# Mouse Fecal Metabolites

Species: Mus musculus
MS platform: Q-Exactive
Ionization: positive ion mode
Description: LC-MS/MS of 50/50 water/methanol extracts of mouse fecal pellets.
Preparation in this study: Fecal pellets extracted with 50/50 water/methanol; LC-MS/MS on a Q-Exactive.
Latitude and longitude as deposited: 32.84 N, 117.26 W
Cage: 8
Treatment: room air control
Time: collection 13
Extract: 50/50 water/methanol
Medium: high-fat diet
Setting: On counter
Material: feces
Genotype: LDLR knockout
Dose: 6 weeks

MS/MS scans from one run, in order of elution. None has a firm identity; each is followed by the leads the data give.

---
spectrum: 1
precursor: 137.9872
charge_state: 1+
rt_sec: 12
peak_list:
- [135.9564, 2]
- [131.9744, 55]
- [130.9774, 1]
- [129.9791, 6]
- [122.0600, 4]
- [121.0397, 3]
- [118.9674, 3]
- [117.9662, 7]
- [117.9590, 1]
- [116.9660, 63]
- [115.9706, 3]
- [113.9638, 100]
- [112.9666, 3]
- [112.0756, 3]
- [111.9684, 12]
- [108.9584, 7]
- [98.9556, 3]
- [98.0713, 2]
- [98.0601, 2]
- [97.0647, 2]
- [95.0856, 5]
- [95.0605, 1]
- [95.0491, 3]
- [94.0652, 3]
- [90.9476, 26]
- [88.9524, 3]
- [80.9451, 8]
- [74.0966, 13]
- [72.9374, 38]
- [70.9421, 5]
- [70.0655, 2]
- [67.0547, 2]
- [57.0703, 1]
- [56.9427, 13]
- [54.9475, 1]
Reads as inorganic or metal-containing ion. (p = 0.80)

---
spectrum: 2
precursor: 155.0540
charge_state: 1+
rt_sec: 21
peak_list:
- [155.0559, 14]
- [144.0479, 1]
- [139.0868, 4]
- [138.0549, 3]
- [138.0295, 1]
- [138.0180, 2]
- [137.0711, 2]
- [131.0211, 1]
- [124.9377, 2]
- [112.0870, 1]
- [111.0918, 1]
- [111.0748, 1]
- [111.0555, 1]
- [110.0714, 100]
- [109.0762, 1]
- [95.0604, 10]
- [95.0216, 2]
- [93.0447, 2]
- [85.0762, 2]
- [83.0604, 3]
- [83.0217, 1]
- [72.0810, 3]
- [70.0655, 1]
The ion is C3H8N4NaO2+. Some main peaks are unassigned, so the spectrum may be mixed.

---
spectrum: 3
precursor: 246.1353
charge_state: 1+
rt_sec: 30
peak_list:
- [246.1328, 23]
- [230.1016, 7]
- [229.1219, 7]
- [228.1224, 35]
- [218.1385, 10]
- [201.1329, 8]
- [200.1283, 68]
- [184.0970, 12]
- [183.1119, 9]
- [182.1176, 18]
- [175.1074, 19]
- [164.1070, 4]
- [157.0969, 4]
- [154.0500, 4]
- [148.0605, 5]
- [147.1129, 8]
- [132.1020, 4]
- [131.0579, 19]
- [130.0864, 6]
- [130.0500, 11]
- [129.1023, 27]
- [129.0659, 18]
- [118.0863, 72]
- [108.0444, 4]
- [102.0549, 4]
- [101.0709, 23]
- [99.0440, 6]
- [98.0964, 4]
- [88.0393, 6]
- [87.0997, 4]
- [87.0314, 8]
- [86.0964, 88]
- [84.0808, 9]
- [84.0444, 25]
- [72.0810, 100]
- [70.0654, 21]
C11H20NO5+; most likely C11H19NO5 as [M+H]+. No structure assigned. A better scan would help confirm this. (p = 0.82).
Assigned peaks: m/z 70.0654 C4H8N+; m/z 72.0810 C4H10N+; m/z 84.0444 C4H6NO+; m/z 84.0808 C5H10N+; m/z 86.0964 C5H12N+; m/z 88.0393 C3H6NO2+; m/z 98.0964 C6H12N+; m/z 99.0440 C5H7O2+; m/z 108.0444 C6H6NO+; m/z 118.0863 C5H12NO2+; m/z 130.0500 C5H8NO3+; m/z 130.0864 C6H12NO2+; m/z 148.0605 C5H10NO4+; m/z 164.1070 C10H14NO+; m/z 182.1176 C10H16NO2+; m/z 184.0970 C9H14NO3+; m/z 200.1283 C10H18NO3+; m/z 218.1385 C10H20NO4+; m/z 228.1224 C11H18NO4+; m/z 230.1016 C10H16NO5+; m/z 246.1328 C11H20NO5+ precursor

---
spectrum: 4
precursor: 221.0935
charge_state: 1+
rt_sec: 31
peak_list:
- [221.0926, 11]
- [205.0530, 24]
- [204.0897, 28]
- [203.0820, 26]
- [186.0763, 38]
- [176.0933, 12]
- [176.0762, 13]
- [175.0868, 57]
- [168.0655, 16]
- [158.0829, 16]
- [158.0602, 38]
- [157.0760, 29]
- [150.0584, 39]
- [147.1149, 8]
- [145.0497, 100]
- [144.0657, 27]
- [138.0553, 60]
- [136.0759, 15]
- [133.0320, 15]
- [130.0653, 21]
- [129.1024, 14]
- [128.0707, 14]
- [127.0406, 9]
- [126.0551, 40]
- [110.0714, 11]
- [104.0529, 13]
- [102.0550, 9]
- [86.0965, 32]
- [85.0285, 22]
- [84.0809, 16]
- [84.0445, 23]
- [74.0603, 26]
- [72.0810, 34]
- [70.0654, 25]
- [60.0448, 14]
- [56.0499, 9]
C11H13N2O3+; most likely C11H12N2O3 as [M+H]+. No structure assigned. A better scan would help confirm this. (p = 0.71).
Assigned peaks: m/z 56.0499 C3H6N+; m/z 60.0448 C2H6NO+; m/z 70.0654 C4H8N+; m/z 74.0603 C3H8NO+; m/z 84.0445 C4H6NO+; m/z 84.0809 C5H10N+; m/z 85.0285 C4H5O2+; m/z 102.0550 C4H8NO2+; m/z 126.0551 C6H8NO2+; m/z 128.0707 C6H10NO2+; m/z 130.0653 C9H8N+; m/z 136.0759 C8H10NO+; m/z 138.0553 C7H8NO2+; m/z 144.0657 C6H10NO3+; m/z 157.0760 C10H9N2+; m/z 158.0602 C10H8NO+; m/z 158.0829 C10H10N2+•; m/z 168.0655 C8H10NO3+; m/z 175.0868 C10H11N2O+; m/z 176.0933 C10H12N2O+•; m/z 203.0820 C11H11N2O2+; m/z 204.0897 C11H12N2O2+•; m/z 221.0926 C11H13N2O3+ precursor

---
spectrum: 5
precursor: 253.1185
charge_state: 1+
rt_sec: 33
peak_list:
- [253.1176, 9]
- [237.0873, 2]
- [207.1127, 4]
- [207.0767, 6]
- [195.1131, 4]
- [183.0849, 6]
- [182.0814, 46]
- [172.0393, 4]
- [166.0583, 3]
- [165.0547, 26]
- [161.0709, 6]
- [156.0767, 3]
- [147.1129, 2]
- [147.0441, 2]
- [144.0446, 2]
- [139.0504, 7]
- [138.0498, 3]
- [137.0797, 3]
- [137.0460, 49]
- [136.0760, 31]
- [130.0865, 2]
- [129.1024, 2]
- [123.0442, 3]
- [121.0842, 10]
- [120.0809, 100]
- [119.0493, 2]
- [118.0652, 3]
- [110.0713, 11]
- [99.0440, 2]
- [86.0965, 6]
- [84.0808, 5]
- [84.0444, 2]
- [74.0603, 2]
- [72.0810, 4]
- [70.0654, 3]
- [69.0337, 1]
Tentatively H-Phe-Ser-OH, NC(Cc1ccccc1)C(=O)NC(CO)C(=O)O or a related isomer (C12H16N2O4, [M+H]+). (p = 0.52).
Chance of each structure for C12H16N2O4 [M+H]+: 0.40 H-Phe-Ser-OH, NC(Cc1ccccc1)C(=O)NC(CO)C(=O)O; 0.07 CC(N)C(=O)NC(Cc1ccc(O)cc1)C(=O)O; 0.53 something else
Assigned peaks: m/z 72.0810 C4H10N+; m/z 84.0808 C5H10N+; m/z 86.0965 C5H12N+; m/z 120.0809 C8H10N+; m/z 136.0760 C8H10NO+; m/z 161.0709 C9H9N2O+; m/z 165.0547 C9H9O3+; m/z 182.0814 C9H12NO3+; m/z 195.1131 C10H15N2O2+; m/z 207.0767 C10H11N2O3+; m/z 207.1127 C11H15N2O2+; m/z 253.1176 C12H17N2O4+ precursor

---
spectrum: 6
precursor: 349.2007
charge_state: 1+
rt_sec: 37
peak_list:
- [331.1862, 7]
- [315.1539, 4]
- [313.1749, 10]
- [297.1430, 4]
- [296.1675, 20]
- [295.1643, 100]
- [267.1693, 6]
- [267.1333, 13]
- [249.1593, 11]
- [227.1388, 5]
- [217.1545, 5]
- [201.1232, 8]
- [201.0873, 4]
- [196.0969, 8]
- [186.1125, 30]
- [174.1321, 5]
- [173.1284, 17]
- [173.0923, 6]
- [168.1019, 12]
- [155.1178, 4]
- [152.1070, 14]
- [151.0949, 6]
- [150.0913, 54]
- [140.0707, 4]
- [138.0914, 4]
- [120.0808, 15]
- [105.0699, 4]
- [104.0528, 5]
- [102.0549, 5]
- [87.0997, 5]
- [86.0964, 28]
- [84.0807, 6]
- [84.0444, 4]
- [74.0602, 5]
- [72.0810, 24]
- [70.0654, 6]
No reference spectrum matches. No confident formula. Low-mass fragments fit 120.0808 C8H10N+, 86.0964 C5H12N+, 84.0807 C5H10N+, 72.0810 C4H10N+, 70.0654 C4H8N+. Often a marker: 120.0808 (phenylalanine immonium), 86.0964 (leucine or isoleucine immonium); isomers are possible.

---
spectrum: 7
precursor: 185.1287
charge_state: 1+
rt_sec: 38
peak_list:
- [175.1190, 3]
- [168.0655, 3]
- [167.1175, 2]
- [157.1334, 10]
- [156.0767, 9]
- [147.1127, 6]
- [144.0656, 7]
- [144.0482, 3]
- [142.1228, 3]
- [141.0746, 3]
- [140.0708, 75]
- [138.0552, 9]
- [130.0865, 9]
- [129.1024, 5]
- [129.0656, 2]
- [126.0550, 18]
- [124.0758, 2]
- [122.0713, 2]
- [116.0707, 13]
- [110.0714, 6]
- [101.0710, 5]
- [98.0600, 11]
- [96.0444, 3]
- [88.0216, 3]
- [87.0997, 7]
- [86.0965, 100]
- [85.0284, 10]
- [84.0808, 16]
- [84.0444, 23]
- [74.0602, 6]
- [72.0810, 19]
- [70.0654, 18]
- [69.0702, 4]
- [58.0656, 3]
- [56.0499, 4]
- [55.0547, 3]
C9H17N2O2+; most likely C9H16N2O2 as [M+H]+. No structure assigned. (p = 0.82).
Assigned peaks: m/z 56.0499 C3H6N+; m/z 69.0702 C5H9+; m/z 70.0654 C4H8N+; m/z 72.0810 C4H10N+; m/z 74.0602 C3H8NO+; m/z 84.0444 C4H6NO+; m/z 84.0808 C5H10N+; m/z 85.0284 C4H5O2+; m/z 86.0965 C5H12N+; m/z 98.0600 C5H8NO+; m/z 101.0710 C4H9N2O+; m/z 116.0707 C5H10NO2+; m/z 126.0550 C6H8NO2+; m/z 129.1024 C6H13N2O+; m/z 130.0865 C6H12NO2+; m/z 140.0708 C7H10NO2+; m/z 147.1127 C6H15N2O2+; m/z 157.1334 C8H17N2O+

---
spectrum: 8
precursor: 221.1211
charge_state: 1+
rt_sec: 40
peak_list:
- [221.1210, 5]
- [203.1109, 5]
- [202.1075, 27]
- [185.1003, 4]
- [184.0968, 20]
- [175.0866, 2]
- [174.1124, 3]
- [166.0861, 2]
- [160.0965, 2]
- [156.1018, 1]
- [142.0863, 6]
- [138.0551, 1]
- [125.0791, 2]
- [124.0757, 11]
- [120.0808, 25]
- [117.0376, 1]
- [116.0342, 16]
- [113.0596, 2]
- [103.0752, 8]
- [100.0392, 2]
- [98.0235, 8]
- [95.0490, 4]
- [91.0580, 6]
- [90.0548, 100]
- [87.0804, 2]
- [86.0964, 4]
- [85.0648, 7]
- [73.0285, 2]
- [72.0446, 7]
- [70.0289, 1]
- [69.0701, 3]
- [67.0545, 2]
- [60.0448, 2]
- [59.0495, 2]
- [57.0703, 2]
Likely pantothenic acid, CC(C)(CO)C(O)C(=O)NCCC(=O)O (C9H17NO5, [M+H]+). The selected precursor is its M+1 isotope peak. (p = 0.81)

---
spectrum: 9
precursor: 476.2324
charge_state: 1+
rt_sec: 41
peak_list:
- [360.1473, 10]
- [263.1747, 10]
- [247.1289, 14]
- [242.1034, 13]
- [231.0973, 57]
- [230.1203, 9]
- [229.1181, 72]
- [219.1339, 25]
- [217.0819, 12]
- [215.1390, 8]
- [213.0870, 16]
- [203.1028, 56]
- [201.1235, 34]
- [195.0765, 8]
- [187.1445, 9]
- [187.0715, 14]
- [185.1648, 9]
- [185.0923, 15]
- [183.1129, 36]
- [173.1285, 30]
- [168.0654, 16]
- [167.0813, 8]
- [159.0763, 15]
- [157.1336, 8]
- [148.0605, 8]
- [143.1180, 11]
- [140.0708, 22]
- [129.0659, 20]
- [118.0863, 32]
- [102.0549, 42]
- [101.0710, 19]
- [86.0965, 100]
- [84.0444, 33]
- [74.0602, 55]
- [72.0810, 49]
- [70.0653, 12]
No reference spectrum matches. Formula candidates: C23H34N5O4S+ (100% of fragment height). Low-mass fragments fit 159.0763 C6H11N2O3+, 118.0863 C5H12NO2+, 102.0549 C4H8NO2+, 101.0710 C4H9N2O+, 86.0965 C5H12N+, 84.0444 C4H6NO+, 74.0602 C3H8NO+, 72.0810 C4H10N+, 70.0653 C4H8N+. Often a marker: 86.0965 (leucine or isoleucine immonium), 84.0444 (glutamate or glutamine fragment); isomers are possible.

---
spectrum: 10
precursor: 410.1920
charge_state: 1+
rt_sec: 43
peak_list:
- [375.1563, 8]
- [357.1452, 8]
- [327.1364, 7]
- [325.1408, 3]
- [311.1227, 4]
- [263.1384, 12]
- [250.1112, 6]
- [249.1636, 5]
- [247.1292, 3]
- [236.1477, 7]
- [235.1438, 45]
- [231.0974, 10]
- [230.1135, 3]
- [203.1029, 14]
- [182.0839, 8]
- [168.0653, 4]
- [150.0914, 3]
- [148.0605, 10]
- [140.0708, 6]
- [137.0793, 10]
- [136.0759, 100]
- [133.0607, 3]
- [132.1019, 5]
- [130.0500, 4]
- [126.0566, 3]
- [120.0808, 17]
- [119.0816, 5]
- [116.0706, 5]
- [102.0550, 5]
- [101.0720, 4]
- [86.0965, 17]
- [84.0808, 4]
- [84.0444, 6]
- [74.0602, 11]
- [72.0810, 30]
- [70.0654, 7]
C19H28N3O7+; most likely C19H27N3O7 as [M+H]+. No structure assigned. (p = 0.98).
Chance of each structure for C19H27N3O7 [M+H]+: 0.14 Val-Tyr-Glu, CC(C)C(N)C(=O)NC(Cc1ccc(O)cc1)C(=O)NC(CCC(=O)O)C(=O)O; 0.03 Tyr-Val-Glu, CC(C)C(NC(=O)C(N)Cc1ccc(O)cc1)C(=O)NC(CCC(=O)O)C(=O)O; 0.83 something else
Assigned peaks: m/z 70.0654 C4H8N+; m/z 72.0810 C4H10N+; m/z 74.0602 C3H8NO+; m/z 84.0444 C4H6NO+; m/z 86.0965 C5H12N+; m/z 102.0550 C4H8NO2+; m/z 116.0706 C5H10NO2+; m/z 119.0816 C4H11N2O2+; m/z 120.0808 C8H10N+; m/z 130.0500 C5H8NO3+; m/z 132.1019 C6H14NO2+; m/z 136.0759 C8H10NO+; m/z 140.0708 C7H10NO2+; m/z 148.0605 C5H10NO4+; m/z 168.0653 C8H10NO3+; m/z 203.1029 C8H15N2O4+; m/z 231.0974 C9H15N2O5+; m/z 235.1438 C13H19N2O2+; m/z 263.1384 C14H19N2O3+; m/z 311.1227 C14H19N2O6+; m/z 327.1364 C18H19N2O4+; m/z 357.1452 C19H21N2O5+; m/z 375.1563 C19H23N2O6+

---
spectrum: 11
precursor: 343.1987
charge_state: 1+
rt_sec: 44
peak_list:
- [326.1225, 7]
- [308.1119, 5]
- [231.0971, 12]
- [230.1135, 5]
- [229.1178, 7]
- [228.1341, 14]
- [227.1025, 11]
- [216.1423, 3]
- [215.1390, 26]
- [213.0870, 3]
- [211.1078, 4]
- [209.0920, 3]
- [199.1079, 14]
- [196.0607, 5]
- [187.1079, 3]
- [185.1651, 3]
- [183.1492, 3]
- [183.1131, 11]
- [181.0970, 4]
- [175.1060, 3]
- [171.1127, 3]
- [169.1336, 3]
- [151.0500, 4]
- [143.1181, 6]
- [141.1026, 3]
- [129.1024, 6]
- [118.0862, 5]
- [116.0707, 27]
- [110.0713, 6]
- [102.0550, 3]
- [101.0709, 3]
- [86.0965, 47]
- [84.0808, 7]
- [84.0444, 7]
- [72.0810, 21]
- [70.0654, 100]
Tentatively Leu-Asn-Pro, CC(C)CC(N)C(=O)NC(CC(N)=O)C(=O)N1CCCC1C(=O)O or a related isomer (C15H26N4O5, [M+H]+). (p = 0.52).
Chance of each structure for C15H26N4O5 [M+H]+: 0.12 Leu-Asn-Pro, CC(C)CC(N)C(=O)NC(CC(N)=O)C(=O)N1CCCC1C(=O)O; 0.06 Ile-Asn-Pro, CCC(C)C(N)C(=O)NC(CC(N)=O)C(=O)N1CCCC1C(=O)O; 0.82 something else
Assigned peaks: m/z 70.0654 C4H8N+; m/z 72.0810 C4H10N+; m/z 84.0444 C4H6NO+; m/z 84.0808 C5H10N+; m/z 86.0965 C5H12N+; m/z 110.0713 C5H8N3+; m/z 116.0707 C5H10NO2+; m/z 118.0862 C5H12NO2+; m/z 129.1024 C6H13N2O+; m/z 143.1181 C7H15N2O+; m/z 151.0500 C7H7N2O2+; m/z 183.1131 C9H15N2O2+; m/z 196.0607 C9H10NO4+; m/z 199.1079 C9H15N2O3+; m/z 211.1078 C10H15N2O3+; m/z 215.1390 C10H19N2O3+; m/z 227.1025 C10H15N2O4+; m/z 228.1341 C10H18N3O3+; m/z 229.1178 C10H17N2O4+; m/z 230.1135 C9H16N3O4+; m/z 231.0971 C9H15N2O5+

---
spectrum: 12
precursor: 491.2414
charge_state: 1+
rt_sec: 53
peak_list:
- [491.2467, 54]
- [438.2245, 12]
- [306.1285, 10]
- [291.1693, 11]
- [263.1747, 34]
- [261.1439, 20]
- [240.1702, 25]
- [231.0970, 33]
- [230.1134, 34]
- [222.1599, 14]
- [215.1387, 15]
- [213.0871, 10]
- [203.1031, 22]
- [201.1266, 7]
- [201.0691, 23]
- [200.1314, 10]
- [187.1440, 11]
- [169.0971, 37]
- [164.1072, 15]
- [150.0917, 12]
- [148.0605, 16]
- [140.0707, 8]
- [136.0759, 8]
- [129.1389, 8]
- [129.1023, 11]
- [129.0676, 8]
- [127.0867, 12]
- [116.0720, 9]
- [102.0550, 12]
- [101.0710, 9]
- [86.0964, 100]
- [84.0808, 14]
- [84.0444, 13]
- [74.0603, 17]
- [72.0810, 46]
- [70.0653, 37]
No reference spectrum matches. No confident formula. Low-mass fragments fit 129.1389 C7H17N2+, 102.0550 C4H8NO2+, 101.0710 C4H9N2O+, 86.0964 C5H12N+, 84.0808 C5H10N+, 84.0444 C4H6NO+, 74.0603 C3H8NO+, 72.0810 C4H10N+, 70.0653 C4H8N+. Often a marker: 86.0964 (leucine or isoleucine immonium), 70.0653 (proline immonium); isomers are possible.

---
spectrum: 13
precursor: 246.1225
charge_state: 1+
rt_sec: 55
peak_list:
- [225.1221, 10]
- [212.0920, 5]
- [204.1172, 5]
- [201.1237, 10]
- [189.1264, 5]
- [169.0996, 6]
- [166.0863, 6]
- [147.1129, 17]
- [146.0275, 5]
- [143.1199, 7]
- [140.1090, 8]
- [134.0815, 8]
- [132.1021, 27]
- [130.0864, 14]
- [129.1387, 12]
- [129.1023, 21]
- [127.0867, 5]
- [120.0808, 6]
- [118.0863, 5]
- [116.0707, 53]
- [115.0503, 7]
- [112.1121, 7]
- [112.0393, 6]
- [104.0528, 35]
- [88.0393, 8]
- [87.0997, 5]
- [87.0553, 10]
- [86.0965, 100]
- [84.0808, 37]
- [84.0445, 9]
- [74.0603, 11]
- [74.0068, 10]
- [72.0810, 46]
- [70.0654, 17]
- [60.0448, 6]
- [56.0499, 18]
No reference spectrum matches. No confident formula. Low-mass fragments fit 120.0808 C8H10N+, 118.0863 C5H12NO2+, 116.0707 C5H10NO2+, 112.1121 C7H14N+, 112.0393 C5H6NO2+, 88.0393 C3H6NO2+, 87.0553 C3H7N2O+, 86.0965 C5H12N+, 84.0808 C5H10N+, 84.0445 C4H6NO+, 74.0603 C3H8NO+, 72.0810 C4H10N+, 70.0654 C4H8N+, 60.0448 C2H6NO+, 56.0499 C3H6N+. Often a marker: 86.0965 (leucine or isoleucine immonium), 84.0808 (lysine or pipecolate immonium), 70.0654 (proline immonium); isomers are possible.

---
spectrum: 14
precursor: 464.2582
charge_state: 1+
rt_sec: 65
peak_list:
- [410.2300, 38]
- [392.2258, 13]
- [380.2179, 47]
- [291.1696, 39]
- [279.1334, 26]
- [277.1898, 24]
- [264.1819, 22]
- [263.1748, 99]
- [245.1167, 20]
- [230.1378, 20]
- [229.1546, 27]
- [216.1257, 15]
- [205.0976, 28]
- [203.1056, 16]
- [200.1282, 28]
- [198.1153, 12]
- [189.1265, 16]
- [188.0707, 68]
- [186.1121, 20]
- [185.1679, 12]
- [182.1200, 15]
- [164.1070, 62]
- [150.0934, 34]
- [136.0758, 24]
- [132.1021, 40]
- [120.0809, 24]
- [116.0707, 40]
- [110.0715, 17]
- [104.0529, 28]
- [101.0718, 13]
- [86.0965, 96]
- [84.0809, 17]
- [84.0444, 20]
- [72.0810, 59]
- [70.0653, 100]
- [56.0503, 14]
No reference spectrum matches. Formula candidates: C24H38N3O4S+ (91% of fragment height). Low-mass fragments fit 120.0809 C8H10N+, 116.0707 C5H10NO2+, 101.0718 C4H9N2O+, 86.0965 C5H12N+, 84.0809 C5H10N+, 84.0444 C4H6NO+, 72.0810 C4H10N+, 70.0653 C4H8N+, 56.0503 C3H6N+. Often a marker: 120.0809 (phenylalanine immonium), 86.0965 (leucine or isoleucine immonium), 84.0809 (lysine or pipecolate immonium); isomers are possible.

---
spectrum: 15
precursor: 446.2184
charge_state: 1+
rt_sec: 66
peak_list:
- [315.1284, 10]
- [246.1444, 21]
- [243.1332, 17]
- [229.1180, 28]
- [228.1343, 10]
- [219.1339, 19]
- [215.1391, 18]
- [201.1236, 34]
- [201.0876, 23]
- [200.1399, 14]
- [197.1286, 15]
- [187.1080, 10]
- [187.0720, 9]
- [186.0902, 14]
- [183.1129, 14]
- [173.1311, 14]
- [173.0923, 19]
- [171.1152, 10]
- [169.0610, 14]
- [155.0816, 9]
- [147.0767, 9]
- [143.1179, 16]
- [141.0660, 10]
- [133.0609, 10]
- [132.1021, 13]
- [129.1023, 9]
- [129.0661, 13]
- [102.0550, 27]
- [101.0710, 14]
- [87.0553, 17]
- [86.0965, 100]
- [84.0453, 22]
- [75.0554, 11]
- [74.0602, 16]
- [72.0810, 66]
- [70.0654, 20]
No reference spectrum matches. No confident formula. Low-mass fragments fit 102.0550 C4H8NO2+, 101.0710 C4H9N2O+, 87.0553 C3H7N2O+, 86.0965 C5H12N+, 84.0453 C4H6NO+, 75.0554 C2H7N2O+, 74.0602 C3H8NO+, 72.0810 C4H10N+, 70.0654 C4H8N+. Often a marker: 86.0965 (leucine or isoleucine immonium), 84.0453 (glutamate or glutamine fragment), 70.0654 (proline immonium); isomers are possible.

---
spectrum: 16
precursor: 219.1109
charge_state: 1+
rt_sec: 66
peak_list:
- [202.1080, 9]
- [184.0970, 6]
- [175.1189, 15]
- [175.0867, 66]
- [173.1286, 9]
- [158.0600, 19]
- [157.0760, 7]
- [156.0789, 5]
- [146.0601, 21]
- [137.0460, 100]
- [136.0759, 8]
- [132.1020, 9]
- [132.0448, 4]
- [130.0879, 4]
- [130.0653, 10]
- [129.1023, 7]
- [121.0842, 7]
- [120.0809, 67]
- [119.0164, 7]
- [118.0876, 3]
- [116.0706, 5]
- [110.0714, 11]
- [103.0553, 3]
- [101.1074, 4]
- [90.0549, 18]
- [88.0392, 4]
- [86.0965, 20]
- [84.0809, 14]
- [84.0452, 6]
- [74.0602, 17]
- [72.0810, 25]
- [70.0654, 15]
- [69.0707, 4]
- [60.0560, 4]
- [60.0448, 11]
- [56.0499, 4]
Tentative composition C12H15N2O2+. The call may need more than this one scan. (p = 0.66).
Chance of each structure for C12H14N2O2 [M+H]+: 0.18 Cyclo(L-Phe-Ala), CC1NC(=O)C(Cc2ccccc2)NC1=O; 0.03 CC(N)C1=NC(Cc2ccccc2)C(=O)O1 (in silico); 0.79 something else
Assigned peaks: m/z 56.0499 C3H6N+; m/z 60.0448 C2H6NO+; m/z 70.0654 C4H8N+; m/z 72.0810 C4H10N+; m/z 74.0602 C3H8NO+; m/z 84.0452 C4H6NO+; m/z 84.0809 C5H10N+; m/z 88.0392 C3H6NO2+; m/z 90.0549 C3H8NO2+; m/z 116.0706 C5H10NO2+; m/z 120.0809 C8H10N+; m/z 130.0653 C9H8N+; m/z 132.0448 C8H6NO+; m/z 136.0759 C8H10NO+; m/z 146.0601 C9H8NO+; m/z 157.0760 C10H9N2+; m/z 158.0600 C10H8NO+; m/z 175.0867 C10H11N2O+
